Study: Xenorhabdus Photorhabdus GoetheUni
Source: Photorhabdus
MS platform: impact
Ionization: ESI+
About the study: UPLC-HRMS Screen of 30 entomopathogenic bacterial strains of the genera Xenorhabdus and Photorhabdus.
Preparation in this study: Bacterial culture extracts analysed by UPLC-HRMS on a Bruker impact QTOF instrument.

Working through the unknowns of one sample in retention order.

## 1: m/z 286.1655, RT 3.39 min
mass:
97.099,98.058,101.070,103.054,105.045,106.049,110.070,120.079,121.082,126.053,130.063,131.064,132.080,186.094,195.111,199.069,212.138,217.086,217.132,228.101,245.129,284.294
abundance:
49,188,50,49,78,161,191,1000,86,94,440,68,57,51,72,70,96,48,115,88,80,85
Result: Low-mass fragments fit 106.049 C3H8NO3+. Formula: undetermined. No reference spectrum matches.

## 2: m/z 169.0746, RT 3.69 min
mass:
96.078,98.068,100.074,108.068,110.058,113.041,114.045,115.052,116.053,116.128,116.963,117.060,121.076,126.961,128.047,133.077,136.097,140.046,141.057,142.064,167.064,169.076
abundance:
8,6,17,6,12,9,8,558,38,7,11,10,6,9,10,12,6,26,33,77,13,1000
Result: [M+H]+ of C11H8N2; best candidate, uncertain: Norharman, c1ccc2c(c1)[nH]c1cnccc12. Class: Indoles and derivatives.
Candidates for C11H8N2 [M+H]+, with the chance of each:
  Norharman, c1ccc2c(c1)[nH]c1cnccc12 58%
  5-Carboline, c1ccc2c(c1)[nH]c1ccncc12 5%
  none of these 37%
Assigned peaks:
  115.052 C9H7+ (C2H2N2 lost)
  140.046 C10H6N+ (CH3N lost)
  142.064 C10H8N+ (HCN lost)
  169.076 C11H9N2+ precursor

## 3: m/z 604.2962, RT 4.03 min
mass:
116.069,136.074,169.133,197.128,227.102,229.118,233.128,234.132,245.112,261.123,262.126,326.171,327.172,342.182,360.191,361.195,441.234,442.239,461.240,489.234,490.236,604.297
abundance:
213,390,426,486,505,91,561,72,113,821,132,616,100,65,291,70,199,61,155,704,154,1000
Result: Likely beta-casochemotide-1, CC(C)C(NC(=O)C1CCCN1C(=O)C(N)Cc1ccc(O)cc1)C(=O)NC(CCC(=O)O)C(=O)N1CCCC1C(=O)O or a close isomer (C29H41N5O9, [M+H]+).
Candidates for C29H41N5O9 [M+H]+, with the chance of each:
  beta-casochemotide-1, CC(C)C(NC(=O)C1CCCN1C(=O)C(N)Cc1ccc(O)cc1)C(=O)NC(CCC(=O)O)C(=O)N1CCCC1C(=O)O 74%
  none of these 26%
Assigned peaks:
  116.069 C5H10NO2+
  136.074 C8H10NO+
  169.133 C9H17N2O+
  197.128 C10H17N2O2+
  489.234 C24H33N4O7+ (C5H9NO2 lost)
  604.297 C29H42N5O9+ precursor

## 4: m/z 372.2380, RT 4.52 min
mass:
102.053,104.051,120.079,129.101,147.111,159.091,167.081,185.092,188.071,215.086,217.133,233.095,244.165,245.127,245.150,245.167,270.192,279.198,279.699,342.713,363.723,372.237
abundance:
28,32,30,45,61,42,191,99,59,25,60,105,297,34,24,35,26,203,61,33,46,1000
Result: Low-mass fragments fit 102.053 C4H8NO2+. Formula: undetermined. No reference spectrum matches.

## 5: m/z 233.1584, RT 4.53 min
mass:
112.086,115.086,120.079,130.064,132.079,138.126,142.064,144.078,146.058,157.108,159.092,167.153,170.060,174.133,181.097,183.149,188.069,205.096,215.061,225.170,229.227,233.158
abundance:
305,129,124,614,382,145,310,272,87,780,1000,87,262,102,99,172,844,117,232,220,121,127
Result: Low-mass fragments fit 167.153 C10H19N2+, 115.086 C5H11N2O+. Formula: undetermined. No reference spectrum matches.

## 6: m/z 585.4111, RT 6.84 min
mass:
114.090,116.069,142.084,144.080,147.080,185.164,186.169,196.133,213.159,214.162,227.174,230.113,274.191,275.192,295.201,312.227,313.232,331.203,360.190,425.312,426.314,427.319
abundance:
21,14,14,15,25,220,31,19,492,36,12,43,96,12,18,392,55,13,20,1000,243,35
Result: [M+H]+ of C32H52N6O4; a weak lead is Rhabdopeptide 7, CNC(C(=O)NC(C(=O)NC(C(=O)N(C)C(C(=O)NCCc1c[nH]c2ccccc12)C(C)C)C(C)C)C(C)C)C(C)C or something close to it. Class: Carboxylic acids and derivatives.
Candidates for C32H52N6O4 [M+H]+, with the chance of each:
  Rhabdopeptide 7, CNC(C(=O)NC(C(=O)NC(C(=O)N(C)C(C(=O)NCCc1c[nH]c2ccccc12)C(C)C)C(C)C)C(C)C)C(C)C 13%
  none of these 87%
Assigned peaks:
  185.164 C10H21N2O+
  274.191 C16H24N3O+

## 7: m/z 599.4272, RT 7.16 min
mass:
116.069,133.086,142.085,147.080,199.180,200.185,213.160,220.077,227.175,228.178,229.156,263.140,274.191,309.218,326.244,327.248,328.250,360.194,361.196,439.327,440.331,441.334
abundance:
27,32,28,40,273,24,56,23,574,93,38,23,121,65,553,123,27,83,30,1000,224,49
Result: [M+H]+ of C33H54N6O4; a weak lead is Rhabdopeptide 8, CNC(C(=O)NC(CC(C)C)C(=O)NC(C(=O)N(C)C(C(=O)NCCc1c[nH]c2ccccc12)C(C)C)C(C)C)C(C)C or something close to it.
Candidates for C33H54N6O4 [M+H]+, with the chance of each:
  Rhabdopeptide 8, CNC(C(=O)NC(CC(C)C)C(=O)NC(C(=O)N(C)C(C(=O)NCCc1c[nH]c2ccccc12)C(C)C)C(C)C)C(C)C 21%
  Rhabdopeptide I, CNC(C(=O)NC(C(=O)N(C)C(C(=O)N(C)C(C(=O)NCCc1c[nH]c2ccccc12)C(C)C)C(C)C)C(C)C)C(C)C 5%
  CC(C)C(NC(=O)C(C(C)C)N(C)C)C(=O)NC(C(=O)N(C)C(C(=O)NCCc1c[nH]c2ccccc12)C(C)C)C(C)C (in silico) 3%
  none of these 71%
Assigned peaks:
  147.080 C10H11O+
  199.180 C11H23N2O+
  274.191 C16H24N3O+

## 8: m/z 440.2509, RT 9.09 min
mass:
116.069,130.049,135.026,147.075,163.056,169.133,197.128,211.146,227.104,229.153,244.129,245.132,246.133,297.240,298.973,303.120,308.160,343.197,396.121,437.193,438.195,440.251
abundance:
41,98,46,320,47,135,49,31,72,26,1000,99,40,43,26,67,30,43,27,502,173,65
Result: Ion formula probably C20H34N5O6+. The call may need more than this one scan.
Candidates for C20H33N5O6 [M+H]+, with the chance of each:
  CC(C)C(NC(=O)C1CCCN1)C(=O)N1CCCC1C(=O)NC(CCC(N)=O)C(=O)O (in silico) 13%
  none of these 87%
Assigned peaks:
  116.069 C5H10NO2+
  130.049 C5H8NO3+
  147.075 C5H11N2O3+
  169.133 C9H17N2O+
  197.128 C10H17N2O2+
  227.104 C15H15O2+
  303.120 C17H19O5+ (C3H15N5O lost)
  440.251 C20H34N5O6+ precursor

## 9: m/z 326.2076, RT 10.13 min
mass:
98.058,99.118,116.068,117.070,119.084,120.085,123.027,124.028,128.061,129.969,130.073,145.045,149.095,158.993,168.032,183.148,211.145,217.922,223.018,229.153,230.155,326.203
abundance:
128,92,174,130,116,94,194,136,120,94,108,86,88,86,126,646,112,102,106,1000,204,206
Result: Ion formula probably C16H28N3O4+. The call may need more than this one scan.
Assigned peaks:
  98.058 C5H8NO+
  116.068 C5H10NO2+
  117.070 C9H9+
  119.084 C9H11+
  149.095 C10H13O+ (C6H15N3O3 lost)
  183.148 C10H19N2O+ (C6H9NO3 lost)
  229.153 C11H21N2O3+ (C5H7NO lost)
  326.203 C16H28N3O4+ precursor

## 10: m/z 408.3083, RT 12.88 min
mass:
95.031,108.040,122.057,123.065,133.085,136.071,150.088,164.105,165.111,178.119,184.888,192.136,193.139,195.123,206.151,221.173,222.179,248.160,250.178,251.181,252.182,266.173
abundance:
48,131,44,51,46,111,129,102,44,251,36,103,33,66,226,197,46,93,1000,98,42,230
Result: Ranked ion formulas (unconfirmed): C24H42NO4+ (score 0.75, explains 89%). If C24H42NO4+: main product ions: 266.173 C15H24NO3+, 250.178 C15H24NO2+, 248.160 C15H22NO2+, 221.173 C11H25O4+, 206.151 C13H20NO+, 192.136 C12H18NO+, 178.119 C11H16NO+, 165.111 C7H17O4+, 164.105 C10H14NO+, 123.065 C4H11O4+, 95.031 C2H7O4+. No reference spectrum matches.

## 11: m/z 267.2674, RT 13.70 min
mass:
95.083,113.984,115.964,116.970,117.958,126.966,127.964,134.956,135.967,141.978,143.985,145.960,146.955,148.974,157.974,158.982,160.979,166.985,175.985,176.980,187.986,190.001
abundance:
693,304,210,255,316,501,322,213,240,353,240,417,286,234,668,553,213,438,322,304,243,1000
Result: Ion formula probably C18H35O+. A better scan would help confirm this. Much of the strong signal is not assigned to this ion.

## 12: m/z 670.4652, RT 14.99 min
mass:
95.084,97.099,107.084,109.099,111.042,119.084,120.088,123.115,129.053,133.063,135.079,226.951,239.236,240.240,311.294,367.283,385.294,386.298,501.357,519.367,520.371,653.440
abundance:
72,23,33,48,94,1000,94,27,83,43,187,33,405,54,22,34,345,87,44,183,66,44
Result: Ion formula probably C40H64NO7+.
Assigned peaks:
  95.084 C7H11+
  109.099 C8H13+
  111.042 C6H7O2+
  119.084 C9H11+
  129.053 C6H9O3+
  133.063 C9H9O+
  135.079 C9H11O+
  239.236 C16H31O+
  501.357 C31H49O5+ (C9H15NO2 lost)
  519.367 C31H51O6+ (C9H13NO lost)
  653.440 C40H61O7+ (NH3 lost)
